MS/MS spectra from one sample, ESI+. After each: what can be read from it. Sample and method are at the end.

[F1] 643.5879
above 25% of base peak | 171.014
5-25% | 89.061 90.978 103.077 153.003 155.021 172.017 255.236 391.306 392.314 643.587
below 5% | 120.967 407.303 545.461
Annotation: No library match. No formula scored well. Low-mass fragments fit 103.077 C5H11O2+, 89.061 C4H9O2+. Eluted at 652 s.

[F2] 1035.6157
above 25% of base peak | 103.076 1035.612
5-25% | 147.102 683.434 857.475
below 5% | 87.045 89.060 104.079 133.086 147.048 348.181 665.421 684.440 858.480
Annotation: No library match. No formula scored well. Low-mass fragments fit 89.060 C4H9O2+, 87.045 C4H7O2+. Eluted at 530 s.

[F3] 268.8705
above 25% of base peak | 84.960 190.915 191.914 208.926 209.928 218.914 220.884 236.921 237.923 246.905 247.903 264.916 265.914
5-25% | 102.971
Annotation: Likely inorganic or metal-containing ion. Confidence 0.80. Eluted at 664 s.

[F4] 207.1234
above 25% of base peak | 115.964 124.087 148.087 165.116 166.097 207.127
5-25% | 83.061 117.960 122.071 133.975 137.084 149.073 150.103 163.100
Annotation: The ion is C10H15N4O+. Confidence 0.95. Eluted at 650 s.
Peak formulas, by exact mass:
83.061 C4H7N2+
122.071 C6H8N3+ (loss of C4H7NO)
124.087 C6H10N3+ (loss of C4H5NO)
148.087 C8H10N3+ (loss of C2H5NO)
149.073 C8H9N2O+ (loss of C2H6N2)
150.103 C8H12N3+ (loss of C2H3NO)
166.097 C8H12N3O+ (loss of C2H3N)
207.127 C10H15N4O+ (precursor)

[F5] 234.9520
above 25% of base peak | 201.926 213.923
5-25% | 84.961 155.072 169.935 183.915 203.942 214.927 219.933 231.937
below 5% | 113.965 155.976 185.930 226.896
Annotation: Likely inorganic or metal-containing ion. Confidence 0.80. Eluted at 685 s.

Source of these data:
Species: Homo sapiens
Instrument: Q Exactive
Study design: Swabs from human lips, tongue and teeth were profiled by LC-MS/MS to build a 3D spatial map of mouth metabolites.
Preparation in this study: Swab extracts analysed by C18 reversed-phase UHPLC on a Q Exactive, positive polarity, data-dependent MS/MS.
This injection: method: C18 RP-UHPLC, Q Exactive, positive mode; material: mouth swab
Dataset: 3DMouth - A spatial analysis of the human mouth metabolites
Keywords: Human, Swab, Mouth, Teeth
